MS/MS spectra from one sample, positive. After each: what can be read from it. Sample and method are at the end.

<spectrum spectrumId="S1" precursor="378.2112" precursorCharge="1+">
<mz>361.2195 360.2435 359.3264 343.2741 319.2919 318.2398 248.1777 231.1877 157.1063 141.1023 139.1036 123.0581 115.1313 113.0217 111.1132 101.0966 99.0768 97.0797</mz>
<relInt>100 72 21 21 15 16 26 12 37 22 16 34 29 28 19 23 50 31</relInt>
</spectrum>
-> Tentative composition C17H32NO8+. A better scan would help confirm this. Retention 530 s.

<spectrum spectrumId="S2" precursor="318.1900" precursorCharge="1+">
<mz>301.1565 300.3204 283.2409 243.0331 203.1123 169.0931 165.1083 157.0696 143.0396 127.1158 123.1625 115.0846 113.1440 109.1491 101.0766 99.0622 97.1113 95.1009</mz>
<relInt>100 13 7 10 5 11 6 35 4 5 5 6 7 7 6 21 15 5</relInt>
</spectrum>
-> Composition C15H28NO6+; not identified further. A better scan would help confirm this. Much of the strong signal is not assigned to this ion. Retention 532 s.

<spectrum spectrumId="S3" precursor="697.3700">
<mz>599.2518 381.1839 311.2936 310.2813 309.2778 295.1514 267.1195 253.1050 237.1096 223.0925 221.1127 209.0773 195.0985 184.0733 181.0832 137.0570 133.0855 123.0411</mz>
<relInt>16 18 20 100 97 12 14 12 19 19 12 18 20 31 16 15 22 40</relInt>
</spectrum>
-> Low-mass fragments fit 133.0855 C6H13O3+. Commonly read as 133.0855 (polyethylene glycol unit), though other structures fit. No formula scored well. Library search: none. Retention 537 s.

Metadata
MS platform: LTQ Velos ETD
Method: LC-MS/MS lipidomics positive mode
Run type: pooled QC
Dataset: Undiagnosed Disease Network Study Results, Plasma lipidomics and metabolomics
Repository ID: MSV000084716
